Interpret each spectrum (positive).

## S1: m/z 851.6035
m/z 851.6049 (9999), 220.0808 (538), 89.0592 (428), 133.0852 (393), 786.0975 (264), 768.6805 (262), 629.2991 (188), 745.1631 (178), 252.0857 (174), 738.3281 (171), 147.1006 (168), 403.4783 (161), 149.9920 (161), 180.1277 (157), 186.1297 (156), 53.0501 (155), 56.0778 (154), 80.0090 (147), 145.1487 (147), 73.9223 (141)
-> Tentative composition C43H88NaO14+. This ion alone may not settle the call. Retention 10.0 min.

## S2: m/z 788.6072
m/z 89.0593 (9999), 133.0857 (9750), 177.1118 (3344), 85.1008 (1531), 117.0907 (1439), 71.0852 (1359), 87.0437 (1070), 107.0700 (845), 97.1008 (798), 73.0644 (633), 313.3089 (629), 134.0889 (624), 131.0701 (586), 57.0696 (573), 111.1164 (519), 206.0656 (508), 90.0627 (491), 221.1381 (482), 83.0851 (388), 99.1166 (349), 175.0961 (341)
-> Tentatively CCCCCCCCCCCCCCCCOCCOCCOCCOCCOCCOCCOCCOCCOCCOCCOCCOCCO or a related isomer (C40H82O13, [M+NH4]+). Retention 10.2 min.
Fragment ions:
m/z 57.0696 C4H9+
m/z 71.0852 C5H11+
m/z 73.0644 C4H9O+
m/z 85.1008 C6H13+
m/z 87.0437 C4H7O2+
m/z 89.0593 C4H9O2+
m/z 97.1008 C7H13+
m/z 107.0700 C4H11O3+
m/z 111.1164 C8H15+
m/z 117.0907 C6H13O2+
m/z 131.0701 C6H11O3+
m/z 177.1118 C8H17O4+
m/z 206.0656 C7H12NO6+
m/z 221.1381 C10H21O5+
m/z 313.3089 C20H41O2+
Structure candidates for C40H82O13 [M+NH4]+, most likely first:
CCCCCCCCCCCCCCCCOCCOCCOCCOCCOCCOCCOCCOCCOCCOCCOCCOCCO 0.38
CCCCCCCCC(CCCCCC)COCCOCCOCCOCCOCCOCCOCCOCCOCCOCCOCCOCCO 0.05
CCCCCCCCCCCCC(CC)COCCOCCOCCOCCOCCOCCOCCOCCOCCOCCOCCOCCO 0.04
something else 0.53

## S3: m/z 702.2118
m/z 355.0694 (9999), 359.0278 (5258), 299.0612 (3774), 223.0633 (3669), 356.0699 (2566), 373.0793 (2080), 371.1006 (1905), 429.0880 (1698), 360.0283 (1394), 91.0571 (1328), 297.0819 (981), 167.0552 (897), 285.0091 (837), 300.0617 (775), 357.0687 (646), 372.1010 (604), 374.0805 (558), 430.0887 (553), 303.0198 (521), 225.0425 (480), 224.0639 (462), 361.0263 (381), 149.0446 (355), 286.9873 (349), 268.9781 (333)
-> Reads as siloxane background ion. Retention 10.5 min.

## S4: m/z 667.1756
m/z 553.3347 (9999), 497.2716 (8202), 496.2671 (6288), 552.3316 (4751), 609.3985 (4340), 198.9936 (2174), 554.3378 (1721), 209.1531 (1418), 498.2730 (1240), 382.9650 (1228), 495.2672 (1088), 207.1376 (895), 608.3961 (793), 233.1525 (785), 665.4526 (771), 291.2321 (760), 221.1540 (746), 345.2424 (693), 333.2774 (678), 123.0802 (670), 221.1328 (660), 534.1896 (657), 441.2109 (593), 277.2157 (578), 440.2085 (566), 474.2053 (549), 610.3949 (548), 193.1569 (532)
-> Reads as siloxane background ion. This scan alone may not settle the call. Retention 10.5 min.

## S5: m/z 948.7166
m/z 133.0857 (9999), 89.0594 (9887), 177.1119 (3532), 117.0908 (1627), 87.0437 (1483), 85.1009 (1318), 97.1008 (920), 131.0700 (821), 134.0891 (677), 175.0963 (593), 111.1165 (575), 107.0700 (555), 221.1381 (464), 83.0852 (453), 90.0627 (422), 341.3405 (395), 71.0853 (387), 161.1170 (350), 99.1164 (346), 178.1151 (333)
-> Likely formula C48H98O16 ([M+NH4]+, ion C48H102NO16+). Retention 10.7 min.
Fragment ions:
m/z 83.0852 C6H11+
m/z 85.1009 C6H13+
m/z 87.0437 C4H7O2+
m/z 89.0594 C4H9O2+
m/z 97.1008 C7H13+
m/z 107.0700 C4H11O3+
m/z 111.1165 C8H15+
m/z 117.0908 C6H13O2+
m/z 131.0700 C6H11O3+
m/z 175.0963 C8H15O4+
m/z 177.1119 C8H17O4+
m/z 221.1381 C10H21O5+
Structure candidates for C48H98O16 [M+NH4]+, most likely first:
CCCCCCCCCCCCCCCCCCOCCOCCOCCOCCOCCOCCOCCOCCOCCOCCOCCOCCOCCOCCOCCO 0.48
something else 0.52

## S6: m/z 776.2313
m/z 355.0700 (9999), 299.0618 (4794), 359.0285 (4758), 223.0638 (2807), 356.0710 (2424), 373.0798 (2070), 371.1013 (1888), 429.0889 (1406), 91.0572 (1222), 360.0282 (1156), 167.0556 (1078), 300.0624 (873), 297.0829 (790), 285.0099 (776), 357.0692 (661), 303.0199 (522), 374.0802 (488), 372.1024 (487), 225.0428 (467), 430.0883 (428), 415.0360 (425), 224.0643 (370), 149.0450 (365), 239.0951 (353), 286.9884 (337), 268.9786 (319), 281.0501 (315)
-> Reads as siloxane background ion. Retention 11.0 min.

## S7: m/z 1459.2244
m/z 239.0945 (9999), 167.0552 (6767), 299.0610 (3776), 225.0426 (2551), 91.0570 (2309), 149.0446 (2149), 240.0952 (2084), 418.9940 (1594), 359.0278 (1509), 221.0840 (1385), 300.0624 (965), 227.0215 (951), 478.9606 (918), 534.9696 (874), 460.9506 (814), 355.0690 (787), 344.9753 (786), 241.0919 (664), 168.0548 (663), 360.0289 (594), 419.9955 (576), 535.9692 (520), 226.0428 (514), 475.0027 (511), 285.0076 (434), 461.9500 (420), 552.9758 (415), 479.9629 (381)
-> Reads as siloxane background ion. Retention 11.2 min.

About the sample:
Source: Ostreopsis
Mass spectrometer: LTQ Orbitrap Elite
Study design: Non-targeted LC-MS/MS of the exometabolome of an Ostreopsis dinoflagellate culture. Supernatant was extracted on PPL cartridges at pH 2 and pH 8 and compared with blanks and a palytoxin standard.
Material: culture supernatant
Extract: PPL solid phase extraction at pH 8
Method: HCD 25 fragmentation
Title: Non-targted LC-MS/MS of Ostreopsis exometabolome from culture PPL extracts and PLTX standard
MassIVE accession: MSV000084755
